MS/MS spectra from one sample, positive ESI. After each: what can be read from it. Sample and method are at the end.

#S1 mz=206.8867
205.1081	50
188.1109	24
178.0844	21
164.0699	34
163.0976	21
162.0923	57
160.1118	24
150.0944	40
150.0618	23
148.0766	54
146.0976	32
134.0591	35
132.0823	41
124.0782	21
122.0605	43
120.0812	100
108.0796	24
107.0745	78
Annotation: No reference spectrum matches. No formula scored well. It comes off at 0.2 min.

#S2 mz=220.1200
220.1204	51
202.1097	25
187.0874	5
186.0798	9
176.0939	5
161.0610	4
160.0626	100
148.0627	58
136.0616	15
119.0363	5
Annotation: Peaks explained: 202.1097 C10H12N5+, 160.0626 C7H6N5+, 148.0627 C6H6N5+. [M+H]+ of C10H13N5O; best candidate, uncertain: Zeatin, CC(=CCNc1nc[nH]c2ncnc1-2)CO. (p = 0.50). It comes off at 0.3 min.
Ranked candidates for C10H13N5O [M+H]+: Zeatin, CC(=CCNc1nc[nH]c2ncnc1-2)CO 0.50; CC1(C)OC1CNc1ncnc2nc[nH]c12 (in silico) 0.07; 3-ethyl-1-(7H-purin-6-yl)azetidin-3-ol, CCC1(O)CN(c2ncnc3nc[nH]c23)C1 0.04; none of these 0.39

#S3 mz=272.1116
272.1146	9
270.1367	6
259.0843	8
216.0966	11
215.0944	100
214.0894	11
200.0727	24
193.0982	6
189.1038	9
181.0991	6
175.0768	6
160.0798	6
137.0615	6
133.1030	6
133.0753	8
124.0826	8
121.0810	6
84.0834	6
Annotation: Best ion formula, uncertain: C10H19NNaO6+. Another ion of the same compound would help confirm this. Some main peaks are unassigned, so the spectrum may be mixed. It comes off at 0.4 min.

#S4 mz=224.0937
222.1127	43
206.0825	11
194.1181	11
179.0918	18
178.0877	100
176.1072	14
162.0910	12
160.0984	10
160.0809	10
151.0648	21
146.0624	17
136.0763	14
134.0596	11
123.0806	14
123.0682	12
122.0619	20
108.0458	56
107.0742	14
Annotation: Assigned ions: 178.0877 C10H12NO2+, 122.0619 C7H8NO+, 108.0458 C6H6NO+. Best ion formula, uncertain: C11H14NO4+. (p = 0.76). It comes off at 0.4 min.

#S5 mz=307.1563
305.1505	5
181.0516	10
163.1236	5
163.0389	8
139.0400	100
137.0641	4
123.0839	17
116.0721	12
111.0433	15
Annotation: Best ion formula, uncertain: C17H23O5+. A better scan would help confirm this. (p = 0.78). It comes off at 3.2 min.

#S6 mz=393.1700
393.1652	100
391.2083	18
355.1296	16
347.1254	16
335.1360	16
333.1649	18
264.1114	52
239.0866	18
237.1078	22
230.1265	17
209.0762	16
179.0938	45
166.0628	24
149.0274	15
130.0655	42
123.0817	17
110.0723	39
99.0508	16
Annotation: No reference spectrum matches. No formula scored well. Low-mass fragments fit 130.0655 C9H8N+. Possible markers: 130.0655 (indole methylene). It comes off at 3.3 min.

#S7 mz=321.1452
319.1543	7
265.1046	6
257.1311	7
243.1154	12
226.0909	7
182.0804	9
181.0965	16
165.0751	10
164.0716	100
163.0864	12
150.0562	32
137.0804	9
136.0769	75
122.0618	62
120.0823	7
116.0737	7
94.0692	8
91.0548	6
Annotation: Best ion formula, uncertain: C16H21N2O5+. The call may need more than this one scan. (p = 0.63). It comes off at 3.5 min.

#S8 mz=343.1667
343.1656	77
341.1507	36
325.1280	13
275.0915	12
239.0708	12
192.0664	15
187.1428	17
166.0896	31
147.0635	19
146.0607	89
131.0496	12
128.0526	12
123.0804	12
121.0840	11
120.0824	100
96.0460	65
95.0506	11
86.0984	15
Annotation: Fragments: 146.0607 C9H8NO+, 120.0824 C8H10N+, 96.0460 C5H6NO+. C19H23N2O4+; most likely C19H22N2O4 as [M+H]+. No structure assigned. (p = 0.77). It comes off at 3.5 min.

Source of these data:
Species named by the depositors: Homo sapiens
Instrument: maXis
Run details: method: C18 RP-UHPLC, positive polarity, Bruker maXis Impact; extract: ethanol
Data set: CIAO C18-LC-MS/MS Positive Polarity
Keywords: fecal, plasma, food
